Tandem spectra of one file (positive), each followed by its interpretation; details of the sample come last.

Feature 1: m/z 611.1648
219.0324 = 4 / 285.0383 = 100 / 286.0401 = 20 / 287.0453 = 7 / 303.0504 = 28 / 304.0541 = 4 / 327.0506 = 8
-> Formula candidates: C31H28N2NaO10+ (score 0.29, explains 100%). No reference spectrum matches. Retention time: 1.5 min.

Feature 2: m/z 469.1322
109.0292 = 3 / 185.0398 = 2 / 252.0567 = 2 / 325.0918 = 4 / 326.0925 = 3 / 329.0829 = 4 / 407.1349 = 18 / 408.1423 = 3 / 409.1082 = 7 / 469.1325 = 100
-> The ion is C19H26NaO12+. This ion alone may not settle the call. Retention time: 2.6 min.

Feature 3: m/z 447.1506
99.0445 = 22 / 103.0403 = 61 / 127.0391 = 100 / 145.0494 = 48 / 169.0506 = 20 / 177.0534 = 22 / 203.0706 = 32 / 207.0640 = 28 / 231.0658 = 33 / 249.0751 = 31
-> Tentatively COc1cc(OC2OC(COC(=O)CC(C)(O)CC(=O)O)C(O)C(O)C2O)ccc1O or a related isomer (C19H26O12, [M+H]+). Retention time: 2.6 min.
Peaks:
  231.0658: C13H11O4+
  203.0706: C12H11O3+
  169.0506: C8H9O4+
  145.0494: C6H9O4+
  127.0391: C6H7O3+
  99.0445: C5H7O2+
Candidates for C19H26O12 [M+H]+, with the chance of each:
  COc1cc(OC2OC(COC(=O)CC(C)(O)CC(=O)O)C(O)C(O)C2O)ccc1O, p=23%
  other, p=77%

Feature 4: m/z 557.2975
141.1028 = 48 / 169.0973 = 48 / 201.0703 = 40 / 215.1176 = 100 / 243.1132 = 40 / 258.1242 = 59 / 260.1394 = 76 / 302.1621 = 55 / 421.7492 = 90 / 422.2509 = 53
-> Fragments with one fitting formula: 169.0973 C8H13N2O2+, 141.1028 C7H13N2O+. Formula: undetermined. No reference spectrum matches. Retention time: 3.6 min.

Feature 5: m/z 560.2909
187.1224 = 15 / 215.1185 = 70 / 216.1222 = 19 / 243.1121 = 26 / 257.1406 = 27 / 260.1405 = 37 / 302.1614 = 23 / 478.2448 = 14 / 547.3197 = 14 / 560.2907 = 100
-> Formula: undetermined. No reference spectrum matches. Retention time: 3.8 min.

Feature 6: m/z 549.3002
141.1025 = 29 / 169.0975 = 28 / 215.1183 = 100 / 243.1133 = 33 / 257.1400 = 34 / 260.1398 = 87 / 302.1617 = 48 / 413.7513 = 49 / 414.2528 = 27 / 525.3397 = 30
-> Fragments with one fitting formula: 169.0975 C8H13N2O2+, 141.1025 C7H13N2O+. Formula: undetermined. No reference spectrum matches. Retention time: 3.8 min.

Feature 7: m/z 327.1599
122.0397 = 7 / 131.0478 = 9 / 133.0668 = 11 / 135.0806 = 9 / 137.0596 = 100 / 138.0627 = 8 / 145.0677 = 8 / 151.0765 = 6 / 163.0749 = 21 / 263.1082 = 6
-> The ion is C20H23O4+. A better scan would help confirm this. Retention time: 3.9 min.
Peaks:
  263.1082: C18H15O2+ (C2H8O2 lost)
  163.0749: C10H11O2+ (C10H12O2 lost)
  151.0765: C9H11O2+ (C11H12O2 lost)
  137.0596: C8H9O2+ (C12H14O2 lost)
  135.0806: C9H11O+ (C11H12O3 lost)

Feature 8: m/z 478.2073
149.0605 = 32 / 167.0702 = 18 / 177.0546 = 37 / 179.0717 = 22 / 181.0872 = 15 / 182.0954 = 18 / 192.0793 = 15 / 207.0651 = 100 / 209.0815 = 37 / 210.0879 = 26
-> Tentative composition C24H32NO9+. Retention time: 3.9 min.
Peaks:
  209.0815: C11H13O4+
  207.0651: C11H11O4+
  192.0793: C11H12O3+•
  181.0872: C10H13O3+
  179.0717: C10H11O3+
  177.0546: C10H9O3+
  167.0702: C9H11O3+
  149.0605: C9H9O2+

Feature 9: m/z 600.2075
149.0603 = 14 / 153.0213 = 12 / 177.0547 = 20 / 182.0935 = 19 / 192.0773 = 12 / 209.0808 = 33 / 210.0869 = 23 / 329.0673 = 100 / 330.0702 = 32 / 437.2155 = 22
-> Ion C30H34NO12+, likely [M+NH4]+ of C30H30O12; structure open. Retention time: 4.5 min.
Peaks:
  329.0673: C17H13O7+
  209.0808: C11H13O4+
  182.0935: C10H14O3+•
  177.0547: C10H9O3+
  149.0603: C9H9O2+
Candidates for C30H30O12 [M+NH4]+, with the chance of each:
  COc1cc(C(OC)C(COC(C)=O)Oc2c(OC)cc(-c3cc(=O)c4c(O)cc(O)cc4o3)cc2OC)ccc1O, p=11%
  other, p=89%

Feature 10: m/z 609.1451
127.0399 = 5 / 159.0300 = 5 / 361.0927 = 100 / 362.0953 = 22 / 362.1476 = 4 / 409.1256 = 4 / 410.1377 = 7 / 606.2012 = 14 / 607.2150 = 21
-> Tentative composition C27H29O16+. Retention time: 4.8 min.
Peaks:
  361.0927: C18H17O8+
  159.0300: C6H7O5+
  127.0399: C6H7O3+

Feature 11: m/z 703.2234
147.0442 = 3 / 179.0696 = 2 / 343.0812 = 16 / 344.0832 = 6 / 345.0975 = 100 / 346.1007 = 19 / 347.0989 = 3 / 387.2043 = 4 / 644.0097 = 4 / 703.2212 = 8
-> Ion C34H39O16+, likely [M+H]+ of C34H38O16; structure open. Likely class: Flavonoids. Retention time: 5.2 min.
Peaks:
  703.2212: C34H39O16+ (precursor)
  345.0975: C18H17O7+
  343.0812: C18H15O7+

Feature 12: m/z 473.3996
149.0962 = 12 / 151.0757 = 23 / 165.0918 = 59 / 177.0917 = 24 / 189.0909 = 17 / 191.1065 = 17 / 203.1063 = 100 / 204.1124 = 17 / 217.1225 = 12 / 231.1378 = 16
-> Fragments with one fitting formula: 165.0918 C10H13O2+, 149.0962 C10H13O+. Formula: undetermined. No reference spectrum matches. Retention time: 10.5 min.

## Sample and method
Source given for the study: food metagenome
Instrument: maXis
Study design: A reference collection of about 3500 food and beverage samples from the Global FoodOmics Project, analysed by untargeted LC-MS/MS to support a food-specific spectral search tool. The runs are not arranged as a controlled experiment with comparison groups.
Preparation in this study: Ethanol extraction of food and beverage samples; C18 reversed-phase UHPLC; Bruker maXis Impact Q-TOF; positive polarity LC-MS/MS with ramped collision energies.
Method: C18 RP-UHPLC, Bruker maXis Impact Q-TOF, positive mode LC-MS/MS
Extract: ethanol
Material: food and beverage
Title: Global Foodomics dataset 3500
